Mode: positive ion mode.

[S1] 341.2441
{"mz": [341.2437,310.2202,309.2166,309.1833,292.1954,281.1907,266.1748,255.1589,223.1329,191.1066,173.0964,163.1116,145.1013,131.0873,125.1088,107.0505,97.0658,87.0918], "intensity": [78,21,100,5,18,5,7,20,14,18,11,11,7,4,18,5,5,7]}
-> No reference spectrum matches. Ranked ion formulas (unconfirmed): C18H33N2O4+ (score 0.19, explains 52%). Mass differences fit CH4O to 309.2166. By mass alone: 145.1013 C11H13+, 87.0918 C4H11N2+. Observed at 3.1 min.

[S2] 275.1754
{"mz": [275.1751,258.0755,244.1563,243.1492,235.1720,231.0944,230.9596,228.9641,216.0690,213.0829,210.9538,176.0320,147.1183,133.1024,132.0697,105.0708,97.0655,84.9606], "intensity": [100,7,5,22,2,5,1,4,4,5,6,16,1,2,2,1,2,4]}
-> Ion formula probably C16H23N2O2+. Another ion of the same compound would help confirm this. Observed at 3.1 min.

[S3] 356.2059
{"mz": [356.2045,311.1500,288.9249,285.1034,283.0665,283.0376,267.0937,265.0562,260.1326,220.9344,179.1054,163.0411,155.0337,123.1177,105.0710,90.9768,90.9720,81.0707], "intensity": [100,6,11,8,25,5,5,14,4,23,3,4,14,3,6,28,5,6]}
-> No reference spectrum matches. Formula: undetermined. By mass alone: 123.1177 C9H15+, 81.0707 C6H9+. Observed at 3.0 min.

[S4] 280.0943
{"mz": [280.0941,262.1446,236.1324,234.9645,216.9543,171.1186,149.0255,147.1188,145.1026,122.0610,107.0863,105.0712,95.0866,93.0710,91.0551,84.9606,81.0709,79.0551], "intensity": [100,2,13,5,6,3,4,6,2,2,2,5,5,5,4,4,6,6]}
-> The ion is C15H15NNaO3+. Another ion of the same compound would help confirm this. Observed at 3.1 min.

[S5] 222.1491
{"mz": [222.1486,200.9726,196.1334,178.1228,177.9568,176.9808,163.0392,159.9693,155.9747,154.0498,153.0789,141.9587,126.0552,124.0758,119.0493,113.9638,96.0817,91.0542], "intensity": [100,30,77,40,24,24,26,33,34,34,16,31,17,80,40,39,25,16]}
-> Ion formula probably C13H20NO2+. Another ion of the same compound would help confirm this. Observed at 3.0 min.

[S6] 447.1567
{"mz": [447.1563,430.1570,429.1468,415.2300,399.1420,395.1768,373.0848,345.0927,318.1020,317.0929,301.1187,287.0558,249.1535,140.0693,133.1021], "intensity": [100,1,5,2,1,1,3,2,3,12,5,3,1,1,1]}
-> Likely formula C20H28N2O6S ([M+Na]+, ion C20H28N2NaO6S+). A better scan would help confirm this. (p = 0.71). Observed at 3.0 min.
Fragment ions: 447.1563 C20H28N2NaO6S+ precursor | 429.1468 C20H26N2NaO5S+ (H2O lost) | 373.0848 C16H18N2NaO5S+ (C4H10O lost) | 345.0927 C17H17N2O4S+ (C3H11NaO2 lost) | 318.1020 C13H20NO6S+ (C7H8NNa lost) | 317.0929 C14H18N2NaO3S+ (C6H10O3 lost) | 287.0558 C10H16NaO6S+ (C10H12N2 lost) | 249.1535 C12H25O3S+ (C8H3N2NaO3 lost) | 133.1021 C10H13+

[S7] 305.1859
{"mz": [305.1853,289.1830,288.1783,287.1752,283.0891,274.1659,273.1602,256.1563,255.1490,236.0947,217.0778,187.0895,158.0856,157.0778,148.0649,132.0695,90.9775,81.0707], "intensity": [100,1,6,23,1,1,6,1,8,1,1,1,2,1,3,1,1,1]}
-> Ion formula probably C17H25N2O3+. (p = 0.64). Observed at 3.0 min.
Fragment ions: 305.1853 C17H25N2O3+ precursor | 287.1752 C17H23N2O2+ (H2O lost) | 273.1602 C16H21N2O2+ (CH4O lost) | 255.1490 C16H19N2O+ (CH6O2 lost) | 81.0707 C6H9+

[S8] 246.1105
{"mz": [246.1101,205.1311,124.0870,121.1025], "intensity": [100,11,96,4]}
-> Ion formula probably C12H17NNaO3+. Another ion of the same compound would help confirm this. Observed at 3.0 min.

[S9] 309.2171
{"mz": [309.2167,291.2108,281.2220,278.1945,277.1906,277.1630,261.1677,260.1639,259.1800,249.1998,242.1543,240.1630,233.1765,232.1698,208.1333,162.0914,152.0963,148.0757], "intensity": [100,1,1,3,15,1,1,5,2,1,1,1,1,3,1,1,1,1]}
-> Ion formula probably C17H29N2O3+. A better scan would help confirm this. (p = 0.71). Observed at 3.1 min.
Fragment ions: 309.2167 C17H29N2O3+ precursor | 281.2220 C16H29N2O2+ (CO lost) | 277.1906 C16H25N2O2+ (CH4O lost) | 260.1639 C16H22NO2+ (CH7NO lost) | 259.1800 C16H23N2O+ (CH6O2 lost) | 242.1543 C16H20NO+ (CH9NO2 lost) | 232.1698 C15H22NO+ (C2H7NO2 lost) | 208.1333 C12H18NO2+ (C5H11NO lost) | 162.0914 C10H12NO+ (C7H17NO2 lost) | 148.0757 C9H10NO+ (C8H19NO2 lost)

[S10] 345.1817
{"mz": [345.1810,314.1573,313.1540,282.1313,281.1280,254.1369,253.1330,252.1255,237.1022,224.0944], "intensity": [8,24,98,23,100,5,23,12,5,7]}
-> Likely formula C19H24N2O4 ([M+H]+, ion C19H25N2O4+). (p = 0.86). Observed at 3.0 min.
Fragment ions: 345.1810 C19H25N2O4+ precursor | 313.1540 C18H21N2O3+ (CH4O lost) | 281.1280 C17H17N2O2+ (C2H8O2 lost) | 253.1330 C16H17N2O+ (C3H8O3 lost) | 252.1255 C16H16N2O+•

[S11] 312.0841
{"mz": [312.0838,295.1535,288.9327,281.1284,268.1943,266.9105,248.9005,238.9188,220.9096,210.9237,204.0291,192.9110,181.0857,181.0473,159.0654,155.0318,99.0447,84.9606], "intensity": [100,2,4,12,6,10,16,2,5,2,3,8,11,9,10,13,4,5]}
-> Ion formula probably C15H15NNaO5+. Another ion of the same compound would help confirm this. Observed at 3.0 min.

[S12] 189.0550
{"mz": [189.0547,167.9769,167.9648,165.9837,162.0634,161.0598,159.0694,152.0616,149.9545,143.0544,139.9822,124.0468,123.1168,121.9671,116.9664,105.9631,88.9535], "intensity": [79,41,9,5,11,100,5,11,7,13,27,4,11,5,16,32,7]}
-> Ion formula probably C11H9O3+. This spectrum alone may not be enough to confirm it. Observed at 3.0 min.

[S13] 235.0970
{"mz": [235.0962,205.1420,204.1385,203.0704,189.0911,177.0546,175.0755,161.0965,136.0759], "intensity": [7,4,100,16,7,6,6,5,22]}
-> Likely formula C13H14O4 ([M+H]+, ion C13H15O4+). Some main peaks are unassigned, so the spectrum may be mixed. Observed at 3.0 min.

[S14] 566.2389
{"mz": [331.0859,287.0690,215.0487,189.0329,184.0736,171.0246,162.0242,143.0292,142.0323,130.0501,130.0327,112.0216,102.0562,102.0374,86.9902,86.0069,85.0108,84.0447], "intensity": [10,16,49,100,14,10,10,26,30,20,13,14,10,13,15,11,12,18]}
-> Ion formula probably C23H40N3O11S+. (p = 0.56). Observed at 3.0 min.
Fragment ions: 184.0736 C9H12O4+• | 171.0246 C2H7N2O7+ | 142.0323 C6H8NOS+ | 130.0501 C5H8NO3+ | 130.0327 C5H8NOS+ | 112.0216 C5H6NS+ | 102.0374 C4H8NS+ | 86.9902 C3H3OS+ | 86.0069 C3H4NS+ | 85.0108 C4H5S+ | 84.0447 C4H6NO+

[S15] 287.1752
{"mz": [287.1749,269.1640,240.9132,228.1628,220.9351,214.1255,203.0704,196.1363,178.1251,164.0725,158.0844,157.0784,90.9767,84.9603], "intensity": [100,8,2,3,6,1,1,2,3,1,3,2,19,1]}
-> Ion formula probably C17H23N2O2+. A better scan would help confirm this. Observed at 3.1 min.

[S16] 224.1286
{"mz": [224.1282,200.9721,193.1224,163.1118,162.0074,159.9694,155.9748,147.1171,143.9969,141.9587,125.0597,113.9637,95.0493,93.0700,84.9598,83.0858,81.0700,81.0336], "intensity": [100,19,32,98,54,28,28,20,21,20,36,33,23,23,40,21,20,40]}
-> Ion formula probably C12H18NO3+. This spectrum alone may not be enough to confirm it. (p = 0.71). Observed at 3.1 min.
Fragment ions: 224.1282 C12H18NO3+ precursor | 163.1118 C11H15O+ (CH3NO2 lost) | 147.1171 C11H15+ (CH3NO3 lost) | 125.0597 C7H9O2+ (C5H9NO lost) | 95.0493 C6H7O+ (C6H11NO2 lost) | 93.0700 C7H9+ (C5H9NO3 lost) | 83.0858 C6H11+ (C6H7NO3 lost) | 81.0700 C6H9+ (C6H9NO3 lost) | 81.0336 C5H5O+ (C7H13NO2 lost)

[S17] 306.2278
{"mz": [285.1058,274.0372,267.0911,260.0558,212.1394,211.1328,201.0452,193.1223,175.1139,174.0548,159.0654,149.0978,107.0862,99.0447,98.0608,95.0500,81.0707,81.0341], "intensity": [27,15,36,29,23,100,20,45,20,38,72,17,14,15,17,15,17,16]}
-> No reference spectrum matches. Ranked ion formulas (unconfirmed): C15H32NO5+ (score 0.81, explains 54%). Top candidate: [M+H]+ of C15H31NO5. Under C15H32NO5+: peaks explained: 211.1328 C12H19O3+, 193.1223 C12H17O2+, 159.0654 C7H11O4+, 107.0862 C8H11+, 99.0447 C5H7O2+, 98.0608 C5H8NO+, 95.0500 C6H7O+, 81.0707 C6H9+, 81.0341 C5H5O+. Observed at 3.1 min.

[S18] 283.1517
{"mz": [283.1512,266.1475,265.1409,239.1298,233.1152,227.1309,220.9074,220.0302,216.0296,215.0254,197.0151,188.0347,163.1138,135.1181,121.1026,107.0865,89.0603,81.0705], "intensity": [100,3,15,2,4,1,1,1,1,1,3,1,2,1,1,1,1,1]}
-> Likely formula C13H24O5 ([M+Na]+, ion C13H24NaO5+). (p = 0.74). Observed at 3.0 min.
Fragment ions: 283.1512 C13H24NaO5+ precursor | 265.1409 C13H22NaO4+ (H2O lost) | 107.0865 C8H11+ (C5H13NaO5 lost) | 89.0603 C4H9O2+ (C9H15NaO3 lost) | 81.0705 C6H9+

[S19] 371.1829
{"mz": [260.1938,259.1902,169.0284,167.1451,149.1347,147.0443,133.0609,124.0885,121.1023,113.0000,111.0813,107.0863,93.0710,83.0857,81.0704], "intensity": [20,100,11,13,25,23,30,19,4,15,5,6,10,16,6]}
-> Ion formula probably C20H28NaO5+. Another ion of the same compound would help confirm this. Observed at 3.0 min.

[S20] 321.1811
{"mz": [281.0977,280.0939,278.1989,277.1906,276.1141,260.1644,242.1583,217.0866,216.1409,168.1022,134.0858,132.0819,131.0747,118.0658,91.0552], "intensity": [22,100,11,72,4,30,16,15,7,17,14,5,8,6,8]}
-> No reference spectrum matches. Formula: undetermined. Mass differences fit CO2 to 277.1906. By mass alone: 118.0658 C8H8N+, 91.0552 C7H7+. Observed at 3.1 min.

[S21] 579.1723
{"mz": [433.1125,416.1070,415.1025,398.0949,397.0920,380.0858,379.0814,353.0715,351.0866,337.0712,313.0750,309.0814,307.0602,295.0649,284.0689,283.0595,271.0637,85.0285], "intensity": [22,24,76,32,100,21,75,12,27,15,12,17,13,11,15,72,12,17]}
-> [M+H]+ of C27H30O14; probably isovitexin 2''-O-rhamnoside, CC1OC(OC2C(c3c(O)cc4oc(-c5ccc(O)cc5)cc(=O)c4c3O)OC(CO)C(O)C2O)C(O)C(O)C1O or a near isomer. (p = 0.70). Observed at 3.0 min.
Fragment ions: 433.1125 C21H21O10+ (C6H10O4 lost) | 415.1025 C21H19O9+ (C6H12O5 lost) | 397.0920 C21H17O8+ (C6H14O6 lost) | 353.0715 C12H17O12+ | 351.0866 C20H15O6+ | 337.0712 C19H13O6+ | 313.0750 C10H17O11+ | 309.0814 C11H17O10+ | 307.0602 C18H11O5+ | 295.0649 C10H15O10+ | 284.0689 C16H12O5+• | 283.0595 C16H11O5+ | 85.0285 C4H5O2+

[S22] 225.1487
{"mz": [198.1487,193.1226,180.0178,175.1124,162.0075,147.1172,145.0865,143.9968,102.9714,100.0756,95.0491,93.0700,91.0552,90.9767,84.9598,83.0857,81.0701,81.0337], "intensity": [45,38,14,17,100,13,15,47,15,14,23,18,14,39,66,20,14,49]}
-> Likely formula C13H20O3 ([M+H]+, ion C13H21O3+). Some main peaks are unassigned, so the spectrum may be mixed. Observed at 3.2 min.

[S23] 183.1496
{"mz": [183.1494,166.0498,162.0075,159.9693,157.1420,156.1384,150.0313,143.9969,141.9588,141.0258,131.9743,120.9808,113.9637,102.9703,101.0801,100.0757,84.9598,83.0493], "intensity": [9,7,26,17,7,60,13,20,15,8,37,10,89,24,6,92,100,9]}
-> The ion is C10H19N2O+. A better scan would help confirm this. Some main peaks are unassigned, so the spectrum may be mixed. Observed at 3.0 min.

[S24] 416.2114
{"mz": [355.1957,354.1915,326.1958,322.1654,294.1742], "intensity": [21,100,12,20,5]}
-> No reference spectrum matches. Ranked ion formulas (unconfirmed): C20H34NO6S+ (score 0.11, explains 92%). Observed at 3.1 min.

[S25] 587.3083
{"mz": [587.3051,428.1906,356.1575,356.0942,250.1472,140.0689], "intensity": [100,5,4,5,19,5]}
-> Ion formula probably C27H48NaO12+. Another ion of the same compound would help confirm this. Observed at 3.1 min.

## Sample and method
Organism: Zea mays with Bacillus subtilis
Mass spectrometer: Q-Exactive
Study design: Corn tissue was incubated with Bacillus subtilis and compared with untreated control corn. Plant tissues were dissected and extracted with methanol for untargeted LC-MS/MS profiling, with samples arranged in multi-well plates.
Preparation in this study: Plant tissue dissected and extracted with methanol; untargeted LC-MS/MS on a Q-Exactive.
Run details: material: corn plant tissue; extract: methanol; treatment: Bacillus subtilis inoculation
Study: Corn-Bacillus Interaction V
Keywords: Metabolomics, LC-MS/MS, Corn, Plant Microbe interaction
